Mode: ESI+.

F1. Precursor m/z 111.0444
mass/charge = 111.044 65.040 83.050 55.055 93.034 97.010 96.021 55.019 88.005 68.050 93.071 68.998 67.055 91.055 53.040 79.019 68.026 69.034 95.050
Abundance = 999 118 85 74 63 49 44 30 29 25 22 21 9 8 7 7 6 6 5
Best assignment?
Mass differences fit H2O to 93.034, CO to 83.050, C3H6 to 68.998, CH2O2 to 65.040. Low-mass fragments fit 93.034 C6H5O+, 83.050 C5H7O+. No formula scored well. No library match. Energy setting: 27.5.

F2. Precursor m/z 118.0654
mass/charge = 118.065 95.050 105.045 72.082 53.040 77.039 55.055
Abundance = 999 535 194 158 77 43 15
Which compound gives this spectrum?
Best ion formula, uncertain: C8H8N+. This spectrum alone may not be enough to confirm it. Energy setting: 27.5.

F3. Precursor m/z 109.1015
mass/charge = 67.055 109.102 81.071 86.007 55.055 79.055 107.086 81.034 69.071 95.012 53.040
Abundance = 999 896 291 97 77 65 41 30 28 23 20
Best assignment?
Mass differences fit C2H4 to 81.071, C3H6 to 67.055. Low-mass fragments fit 81.071 C6H9+, 79.055 C6H7+. No formula scored well. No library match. Energy setting: 27.5.

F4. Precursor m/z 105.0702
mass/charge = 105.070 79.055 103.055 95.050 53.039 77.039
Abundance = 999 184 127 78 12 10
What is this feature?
Ion formula C8H9+; adduct and structure open. Energy setting: 27.5.

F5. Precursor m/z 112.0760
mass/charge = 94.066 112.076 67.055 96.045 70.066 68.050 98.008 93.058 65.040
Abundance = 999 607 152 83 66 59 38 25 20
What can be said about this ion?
Mass differences fit H2O to 94.066, CH3NO to 67.055. Fragment formulas: 94.066 C6H8N+, 67.055 C5H7+. Ion C6H10NO+, likely [M+H]+ of C6H9NO; structure open. (p = 0.73). Energy setting: 27.5.
Candidates for C6H9NO [M+H]+, with the chance of each: 5-imino-4-methylpent-3-en-2-one, CC(=O)C=C(C)C=N, p=0.18 | 5-iminohex-3-en-2-one, CC(=N)C=CC(C)=O, p=0.18 | other, p=0.64

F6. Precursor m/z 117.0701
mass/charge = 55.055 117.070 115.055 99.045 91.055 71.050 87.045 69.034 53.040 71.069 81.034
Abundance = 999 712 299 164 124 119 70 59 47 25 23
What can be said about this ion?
Low-mass fragments fit 115.055 C9H7+, 91.055 C7H7+. No formula scored well. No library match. Energy setting: 27.5.

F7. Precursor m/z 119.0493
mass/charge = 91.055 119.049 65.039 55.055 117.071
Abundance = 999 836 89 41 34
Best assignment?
Mass differences fit CO to 91.055. Best ion formula, uncertain: C8H7O+. (p = 0.84). Energy setting: 27.5.
Candidates, with the chance of each: Benzofuran, c1ccc2occc2c1 as [M+H]+, p=0.27 | Phenylacetic acid, O=C(O)Cc1ccccc1 as [M+H-H2O]+, p=0.05 | Isobenzofuran, c1ccc2cocc2c1 as [M+H]+, p=0.03 | other, p=0.65

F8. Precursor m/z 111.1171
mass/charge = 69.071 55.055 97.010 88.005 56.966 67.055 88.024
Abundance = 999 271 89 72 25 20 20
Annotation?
Mass differences fit C3H6 to 69.071, C4H8 to 55.055. No formula scored well. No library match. Energy setting: 27.5.

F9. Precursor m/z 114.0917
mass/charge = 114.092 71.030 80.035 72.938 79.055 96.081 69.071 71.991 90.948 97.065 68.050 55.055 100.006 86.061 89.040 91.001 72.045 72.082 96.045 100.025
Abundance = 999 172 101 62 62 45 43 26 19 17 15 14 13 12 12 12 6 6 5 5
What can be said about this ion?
Mass differences fit H2O to 96.081, H2O + NH3 to 79.055, CH3NO to 69.071. Ion formula C6H12NO+; adduct and structure open. Energy setting: 27.5.

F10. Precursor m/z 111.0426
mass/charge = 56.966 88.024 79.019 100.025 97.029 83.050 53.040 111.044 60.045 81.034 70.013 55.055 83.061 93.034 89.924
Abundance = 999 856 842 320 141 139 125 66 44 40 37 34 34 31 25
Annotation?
No formula scored well. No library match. Energy setting: 27.5.

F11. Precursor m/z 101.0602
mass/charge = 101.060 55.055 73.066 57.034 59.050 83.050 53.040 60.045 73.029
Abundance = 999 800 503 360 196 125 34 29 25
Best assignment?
Mass differences fit H2O to 83.050, CO to 73.066, C2H2O to 59.050, CH2O2 to 55.055. Low-mass fragments fit 83.050 C5H7O+. No formula scored well. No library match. Energy setting: 27.5.

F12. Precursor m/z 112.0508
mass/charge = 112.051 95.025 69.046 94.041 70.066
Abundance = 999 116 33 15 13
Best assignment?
Mass differences fit NH3 to 95.025, H2O to 94.041, HNCO to 69.046. [M+H]+ of C4H5N3O, probably Cytosine, N=c1ccnc(O)[nH]1. (p = 0.89). Energy setting: 27.5.
Candidates for C4H5N3O [M+H]+, with the chance of each: Cytosine, N=c1ccnc(O)[nH]1, p=0.89 | other, p=0.11

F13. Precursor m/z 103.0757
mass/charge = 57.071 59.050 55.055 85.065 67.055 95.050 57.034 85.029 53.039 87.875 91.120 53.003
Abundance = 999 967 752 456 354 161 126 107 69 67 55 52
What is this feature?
Mass differences fit H2O to 85.065, 2 H2O to 67.055, CH2O2 to 57.071, C2H6O to 57.034. Best ion formula, uncertain: C5H11O2+. This spectrum alone may not be enough to confirm it. (p = 0.54). Energy setting: 27.5.

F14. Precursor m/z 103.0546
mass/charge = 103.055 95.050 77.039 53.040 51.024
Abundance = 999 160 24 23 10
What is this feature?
Ion formula C8H7+; adduct and structure open. Energy setting: 27.5.

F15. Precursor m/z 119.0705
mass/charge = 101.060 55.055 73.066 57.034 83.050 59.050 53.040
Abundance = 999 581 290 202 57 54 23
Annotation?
Mass differences fit H2O to 101.060, CH2O2 to 73.066, CH2O2 + H2O to 55.055. Low-mass fragments fit 101.060 C5H9O2+. No formula scored well. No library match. Energy setting: 27.5.

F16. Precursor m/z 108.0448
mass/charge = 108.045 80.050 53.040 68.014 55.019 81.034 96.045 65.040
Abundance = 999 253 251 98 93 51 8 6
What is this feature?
Mass differences fit HCN to 81.034, CO to 80.050. Fragment formulas: 80.050 C5H6N+, 53.040 C4H5+. Best ion formula, uncertain: C6H6NO+. (p = 0.86). Energy setting: 27.5.
Candidates for C6H7NO2 [M+H-H2O]+, with the chance of each: 3-amino-4-hydroxycyclohexa-2,5-dien-1-one, NC1=CC(=O)C=CC1O, p=0.17 | 6-(hydroxymethyl)pyridin-3-ol, OCc1ccc(O)cn1, p=0.07 | 2-(hydroxymethyl)-3H-pyridin-4-one, O=C1C=CN=C(CO)C1, p=0.05 | other, p=0.71

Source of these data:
Study organism: Coptis chinensis
Mass spectrometer: Q Exactive
Dataset: Reference metabolome of Coptis chinensis, several tissues, redundant spectra removed
